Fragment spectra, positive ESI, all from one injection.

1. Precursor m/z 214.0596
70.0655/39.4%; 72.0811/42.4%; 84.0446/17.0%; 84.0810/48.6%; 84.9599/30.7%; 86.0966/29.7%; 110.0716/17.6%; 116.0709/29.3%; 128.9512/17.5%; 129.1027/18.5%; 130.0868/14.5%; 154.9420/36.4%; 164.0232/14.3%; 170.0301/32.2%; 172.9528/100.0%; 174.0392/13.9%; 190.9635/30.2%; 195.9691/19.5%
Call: Best ion formula, uncertain: C6H13KN3O3+. This spectrum alone may not be enough to confirm it. Much of the strong signal is not assigned to this ion. RT 0.3 min.

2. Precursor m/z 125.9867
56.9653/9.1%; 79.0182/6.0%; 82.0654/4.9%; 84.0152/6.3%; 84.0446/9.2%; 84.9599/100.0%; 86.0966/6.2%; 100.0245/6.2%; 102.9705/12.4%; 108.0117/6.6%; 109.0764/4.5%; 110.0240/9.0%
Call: Low-mass fragments fit 79.0182 C5H3O+. RT 0.4 min.

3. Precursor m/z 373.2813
70.0655/16.1% "C4H8N+"; 72.0812/17.6% "C4H10N+"; 84.0446/6.6% "C4H6NO+"; 84.0810/20.6% "C5H10N+"; 86.0966/100.0% "C5H12N+"; 120.0813/5.9% "C8H10N+"; 129.0664/5.4% "C5H9N2O2+"; 129.1028/26.0% "C6H13N2O+"; 130.0869/25.3% "C6H12NO2+"; 143.1185/6.2% "C7H15N2O+"; 147.0770/5.4% "C5H11N2O3+"; 147.1133/44.1% "C6H15N2O2+"; 197.1293/5.2% "C10H17N2O2+ (loss of C8H20N2O2)"; 199.1814/22.5% "C11H23N2O+ (loss of C7H14N2O3)"; 200.1404/6.5% "C9H18N3O2+ (loss of C9H19NO2)"; 227.1756/4.8% "C12H23N2O2+ (loss of C6H14N2O2)"; 260.1974/10.5% "C12H26N3O3+ (loss of C6H11NO)"; 373.2812/19.2% "C18H37N4O4+ precursor"
Call: Tentatively leucylisoleucyllysine, CCC(C)C(NC(=O)C(N)CC(C)C)C(=O)NC(CCCCN)C(=O)O or a related isomer (C18H36N4O4, [M+H]+). (p = 0.52). RT 0.5 min.

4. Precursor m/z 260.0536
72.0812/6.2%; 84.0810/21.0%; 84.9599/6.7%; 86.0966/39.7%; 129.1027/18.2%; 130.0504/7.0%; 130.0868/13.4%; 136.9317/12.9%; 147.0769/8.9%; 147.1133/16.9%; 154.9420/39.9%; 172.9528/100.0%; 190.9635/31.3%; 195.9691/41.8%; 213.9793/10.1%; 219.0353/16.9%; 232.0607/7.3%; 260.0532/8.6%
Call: Best ion formula, uncertain: C8H15KNO6+. This ion alone may not settle the call. Much of the strong signal is not assigned to this ion. RT 0.3 min.

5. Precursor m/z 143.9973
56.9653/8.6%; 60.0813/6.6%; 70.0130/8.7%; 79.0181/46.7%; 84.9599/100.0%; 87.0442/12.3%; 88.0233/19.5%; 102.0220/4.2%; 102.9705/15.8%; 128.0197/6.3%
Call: Low-mass fragments fit 79.0181 C5H3O+. RT 0.2 min.

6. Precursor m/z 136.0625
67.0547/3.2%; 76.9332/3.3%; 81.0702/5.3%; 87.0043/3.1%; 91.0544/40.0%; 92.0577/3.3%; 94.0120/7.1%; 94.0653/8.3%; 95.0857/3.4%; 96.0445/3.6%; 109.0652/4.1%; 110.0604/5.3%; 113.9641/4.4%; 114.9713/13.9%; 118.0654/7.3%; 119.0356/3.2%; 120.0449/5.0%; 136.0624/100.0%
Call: Best ion formula, uncertain: C5H6N5+. RT 0.1 min.

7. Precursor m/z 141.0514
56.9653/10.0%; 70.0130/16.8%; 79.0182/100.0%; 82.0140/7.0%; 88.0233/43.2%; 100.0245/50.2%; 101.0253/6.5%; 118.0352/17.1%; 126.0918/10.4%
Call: Not annotated. RT 0.4 min.

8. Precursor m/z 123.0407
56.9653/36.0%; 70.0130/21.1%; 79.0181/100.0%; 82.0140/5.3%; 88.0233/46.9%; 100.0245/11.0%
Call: Likely magnesium adduct ion: MgC4H7N2O+. This scan alone may not settle the call. (p = 0.73). RT 0.2 min.

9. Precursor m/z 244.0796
70.0655/10.0% "C4H8N+ (loss of C4H7NaO6)"; 72.0811/8.5% "C4H10N+ (loss of C4H5NaO6)"; 84.0810/14.6% "C5H10N+ (loss of C3H5NaO6)"; 86.0966/8.8% "C5H12N+ (loss of C3H3NaO6)"; 104.1072/31.8% "C5H14NO+ (loss of C3HNaO5)"; 112.0508/68.6%; 116.0710/4.8% "C5H10NO2+ (loss of C3H5NaO4)"; 129.1027/5.9%; 147.0769/4.6%; 147.1133/4.3%; 179.9912/9.5%; 181.9801/5.2%; 198.0021/3.1%; 199.9910/5.6%; 203.0535/3.6% "C6H12NaO6+ (loss of C2H3N)"; 204.0185/5.3%; 226.0689/15.9% "C8H13NNaO5+ (loss of H2O)"; 244.0795/100.0% "C8H15NNaO6+ precursor"
Call: Ion C8H15NNaO6+, likely [M+Na]+ of C8H15NO6; structure open. Class: Organooxygen compounds. (p = 0.98). RT 0.3 min.
Ranked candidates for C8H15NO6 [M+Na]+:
N-Acetyl-D-Mannosamine, CC(=O)NC(C=O)C(O)C(O)C(O)CO (0.26)
N-acetylglucosamine, CC(=O)NC1C(O)OC(CO)C(O)C1O (0.22)
something else (0.52)

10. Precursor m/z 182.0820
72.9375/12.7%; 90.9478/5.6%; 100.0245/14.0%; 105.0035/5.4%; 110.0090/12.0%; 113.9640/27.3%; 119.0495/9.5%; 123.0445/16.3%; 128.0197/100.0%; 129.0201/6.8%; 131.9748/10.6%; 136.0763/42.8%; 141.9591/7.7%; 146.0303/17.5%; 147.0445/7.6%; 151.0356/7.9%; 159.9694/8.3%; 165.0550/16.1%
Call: [M+H]+ of C9H11NO3, probably Tyrosine, NC(Cc1ccc(O)cc1)C(=O)O. Much of the strong signal is not assigned to this ion. RT 0.3 min.

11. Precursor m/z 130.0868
70.0655/5.9% "C4H8N+ (loss of C2H4O2)"; 79.0181/10.1%; 84.0446/70.7% "C4H6NO+ (loss of C2H6O)"; 84.0810/100.0% "C5H10N+ (loss of CH2O2)"; 85.0843/5.7%; 86.0602/4.8% "C4H8NO+ (loss of C2H4O)"; 88.0233/13.1%; 114.0917/4.3%; 130.0868/40.5% "C6H12NO2+ precursor"
Call: [M+H]+ of C6H11NO2; best candidate, uncertain: Pipecolic acid, O=C(O)C1CCCCN1. Class: Carboxylic acids and derivatives. (p = 0.67). RT 0.2 min.
Ranked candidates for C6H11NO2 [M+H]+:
Pipecolic acid, O=C(O)C1CCCCN1 (0.67)
something else (0.33)

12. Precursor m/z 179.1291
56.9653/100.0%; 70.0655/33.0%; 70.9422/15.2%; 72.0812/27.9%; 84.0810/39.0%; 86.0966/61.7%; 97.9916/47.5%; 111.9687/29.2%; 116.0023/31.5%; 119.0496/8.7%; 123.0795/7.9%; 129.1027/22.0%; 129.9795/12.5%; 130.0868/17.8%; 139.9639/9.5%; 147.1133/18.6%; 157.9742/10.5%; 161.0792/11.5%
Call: Low-mass fragments fit 84.0810 C5H10N+, 72.0812 C4H10N+, 70.0655 C4H8N+. Often a marker: 84.0810 (lysine or pipecolate immonium), 70.0655 (proline immonium); isomers are possible. RT 0.5 min.

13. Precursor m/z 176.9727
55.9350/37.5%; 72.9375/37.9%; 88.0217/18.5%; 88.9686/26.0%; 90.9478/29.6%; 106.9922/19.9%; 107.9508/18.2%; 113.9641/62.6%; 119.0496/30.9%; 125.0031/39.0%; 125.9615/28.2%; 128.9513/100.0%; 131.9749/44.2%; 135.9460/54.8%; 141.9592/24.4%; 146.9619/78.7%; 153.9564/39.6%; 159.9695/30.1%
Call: Likely inorganic or metal-containing ion. (p = 0.80). RT 0.2 min.

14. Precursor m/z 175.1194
60.0561/44.2%; 60.0812/7.1% "C3H10N+ (loss of C3H5N3O2)"; 70.0655/100.0% "C4H8N+ (loss of C2H7N3O2)"; 72.0811/5.5% "C4H10N+ (loss of C2H5N3O2)"; 99.0806/7.5%; 112.0872/5.0% "C5H10N3+ (loss of CH5NO2)"; 113.0712/47.1% "C5H9N2O+ (loss of CH6N2O)"; 114.0553/8.5% "C5H8NO2+ (loss of CH7N3)"; 115.0869/17.5% "C5H11N2O+ (loss of CH4N2O)"; 116.0709/47.4% "C5H10NO2+ (loss of CH5N3)"; 130.0980/16.0% "C5H12N3O+ (loss of CH3NO)"; 158.0926/13.9% "C6H12N3O2+ (loss of NH3)"; 159.0766/71.7%; 175.1194/48.7% "C6H15N4O2+ precursor"
Call: [M+H]+ of C6H14N4O2, probably Arginine, NC(N)=NCCCC(N)C(=O)O. (p = 0.88). RT 0.3 min.
Ranked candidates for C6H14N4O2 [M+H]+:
Arginine, NC(N)=NCCCC(N)C(=O)O (0.88)
something else (0.12)

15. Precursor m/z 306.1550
60.0813/11.4% "C3H10N+"; 111.0444/20.9% "C6H7O2+ (loss of C7H17NO5)"; 113.0236/5.7% "C5H5O3+ (loss of C8H19NO4)"; 122.0717/8.0%; 139.0032/13.1%; 144.0483/6.2%; 155.0343/16.2% "C7H7O4+ (loss of C6H17NO3)"; 157.0134/14.2% "C6H5O5+ (loss of C7H19NO2)"; 157.0498/7.8% "C7H9O4+ (loss of C6H15NO3)"; 164.0823/15.3%; 173.1290/6.5%; 183.0296/45.7%; 185.0452/13.6%; 185.0815/10.2% "C9H13O4+ (loss of C4H11NO3)"; 201.0766/6.9% "C9H13O5+ (loss of C4H11NO2)"; 229.0711/100.0% "C10H13O6+ (loss of C3H11NO)"; 230.0744/12.9%; 306.1553/92.6% "C13H24NO7+ precursor"
Call: Best ion formula, uncertain: C13H24NO7+. (p = 0.71). RT 0.5 min.

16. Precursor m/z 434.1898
70.0655/12.2% "C4H8N+"; 72.0812/44.9% "C4H10N+"; 84.0810/9.0% "C5H10N+"; 86.0966/16.0% "C5H12N+"; 112.1125/5.4% "C7H14N+"; 116.0711/5.5% "C5H10NO2+"; 127.0871/14.3% "C6H11N2O+"; 129.1027/5.6% "C6H13N2O+"; 137.0465/8.2%; 169.0976/46.9% "C8H13N2O2+"; 183.1134/5.7% "C9H15N2O2+"; 201.0701/28.4%; 240.1709/5.3% "C12H22N3O2+ (loss of C5H10N2O2S2)"; 257.1980/5.2% "C12H25N4O2+ (loss of C5H7NO2S2)"; 306.1308/5.6% "C12H24N3O2S2+ (loss of C5H8N2O2)"; 323.1576/12.8% "C12H27N4O2S2+ (loss of C5H5NO2)"; 416.1796/6.5% "C17H30N5O3S2+ (loss of H2O)"; 434.1897/100.0% "C17H32N5O4S2+ precursor"
Call: Ion C17H32N5O4S2+, likely [M+H]+ of C17H31N5O4S2; structure open. This scan alone may not settle the call. (p = 0.81). RT 0.4 min.

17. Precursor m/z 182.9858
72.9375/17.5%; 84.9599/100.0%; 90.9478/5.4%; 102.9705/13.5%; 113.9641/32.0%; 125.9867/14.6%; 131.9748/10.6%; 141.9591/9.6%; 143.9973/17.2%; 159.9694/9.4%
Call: Likely inorganic or metal-containing ion. (p = 0.80). RT 0.2 min.

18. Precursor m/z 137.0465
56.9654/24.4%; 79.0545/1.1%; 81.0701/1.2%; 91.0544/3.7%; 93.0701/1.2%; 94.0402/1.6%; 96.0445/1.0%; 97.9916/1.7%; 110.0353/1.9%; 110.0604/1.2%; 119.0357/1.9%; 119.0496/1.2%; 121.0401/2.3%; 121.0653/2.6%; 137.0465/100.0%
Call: Best ion formula, uncertain: C5H5N4O+. This scan alone may not settle the call. RT 0.5 min.

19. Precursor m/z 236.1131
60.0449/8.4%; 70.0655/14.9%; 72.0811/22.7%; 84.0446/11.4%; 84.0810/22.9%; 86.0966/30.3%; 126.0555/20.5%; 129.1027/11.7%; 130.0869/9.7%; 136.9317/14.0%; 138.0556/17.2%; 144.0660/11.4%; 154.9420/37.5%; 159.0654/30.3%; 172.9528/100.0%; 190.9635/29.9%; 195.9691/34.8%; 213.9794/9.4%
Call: Best ion formula, uncertain: C9H18NO6+. This scan alone may not settle the call. Much of the strong signal is not assigned to this ion. RT 0.4 min.

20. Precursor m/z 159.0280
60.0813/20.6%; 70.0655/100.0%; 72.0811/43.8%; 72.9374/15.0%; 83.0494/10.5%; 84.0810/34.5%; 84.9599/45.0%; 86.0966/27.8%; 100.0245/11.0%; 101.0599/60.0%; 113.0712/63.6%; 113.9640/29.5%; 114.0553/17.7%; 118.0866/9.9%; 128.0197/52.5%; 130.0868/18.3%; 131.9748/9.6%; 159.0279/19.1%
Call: Best ion formula, uncertain: C5H4N4NaO+. This ion alone may not settle the call. Much of the strong signal is not assigned to this ion. RT 0.3 min.

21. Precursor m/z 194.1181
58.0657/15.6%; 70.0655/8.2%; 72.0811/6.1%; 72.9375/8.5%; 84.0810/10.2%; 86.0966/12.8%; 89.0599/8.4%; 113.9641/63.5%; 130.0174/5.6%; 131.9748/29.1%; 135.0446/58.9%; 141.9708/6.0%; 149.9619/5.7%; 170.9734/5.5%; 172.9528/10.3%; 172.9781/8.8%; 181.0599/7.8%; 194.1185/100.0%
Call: Ion C11H16NO2+, likely [M+H]+ of C11H15NO2; structure open. RT 0.5 min.

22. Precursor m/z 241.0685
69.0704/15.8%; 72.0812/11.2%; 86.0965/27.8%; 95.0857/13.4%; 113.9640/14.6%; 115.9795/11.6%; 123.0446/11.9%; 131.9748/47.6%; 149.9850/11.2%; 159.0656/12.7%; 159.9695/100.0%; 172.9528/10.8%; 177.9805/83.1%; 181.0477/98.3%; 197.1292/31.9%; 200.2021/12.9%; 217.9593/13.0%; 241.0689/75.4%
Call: Mass differences fit C2H4O2 to 181.0477. Low-mass fragments fit 159.0656 C7H11O4+, 69.0704 C5H9+. RT 0.2 min.

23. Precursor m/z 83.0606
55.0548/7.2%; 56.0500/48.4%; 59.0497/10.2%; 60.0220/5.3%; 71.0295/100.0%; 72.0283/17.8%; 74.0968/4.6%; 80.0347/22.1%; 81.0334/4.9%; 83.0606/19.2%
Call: Composition C4H7N2+; not identified further. This scan alone may not settle the call. Much of the strong signal is not assigned to this ion. RT 0.5 min.

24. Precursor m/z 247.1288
72.0811/100.0% "C4H10N+ (loss of C6H9NO5)"; 74.0604/16.8% "C3H8NO+ (loss of C7H11NO4)"; 84.0446/11.4% "C4H6NO+ (loss of C6H13NO4)"; 84.0810/26.4% "C5H10N+ (loss of C5H9NO5)"; 86.0966/31.9% "C5H12N+ (loss of C5H7NO5)"; 129.0037/15.6%; 129.1027/13.3% "C6H13N2O+ (loss of C4H6O4)"; 130.0505/16.3% "C5H8NO3+ (loss of C5H11NO2)"; 143.0194/15.7%; 147.0144/24.4%; 147.0769/9.6% "C5H11N2O3+ (loss of C5H8O2)"; 148.0609/38.6% "C5H10NO4+ (loss of C5H9NO)"; 156.9750/15.5%; 161.0297/9.8%; 179.9911/21.6%; 184.9703/56.2%; 189.0251/23.9%; 202.9810/52.3%
Call: Tentatively Val-Glu, CC(C)C(N)C(=O)NC(CCC(=O)O)C(=O)O or a related isomer (C10H18N2O5, [M+H]+). Class: Carboxylic acids and derivatives. (p = 0.59). RT 0.3 min.
Ranked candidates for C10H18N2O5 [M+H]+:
Val-Glu, CC(C)C(N)C(=O)NC(CCC(=O)O)C(=O)O (0.11)
gamma-glutamylvaline, CC(C)C(NC(=O)CCC(N)C(=O)O)C(=O)O (0.04)
something else (0.85)

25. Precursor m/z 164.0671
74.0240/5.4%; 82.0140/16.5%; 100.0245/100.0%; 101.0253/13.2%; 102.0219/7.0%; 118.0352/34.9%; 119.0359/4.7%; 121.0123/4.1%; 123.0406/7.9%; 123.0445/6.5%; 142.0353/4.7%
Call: Likely magnesium adduct ion: MgC6H10N3O+. (p = 0.87). RT 0.3 min.

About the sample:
Species: Mus musculus
Mass spectrometer: Q-Exactive
Preparation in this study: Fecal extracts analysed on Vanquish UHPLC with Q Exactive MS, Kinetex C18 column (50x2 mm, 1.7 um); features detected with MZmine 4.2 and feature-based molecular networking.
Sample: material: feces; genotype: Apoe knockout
Study: ApoEKO IHC mousegut
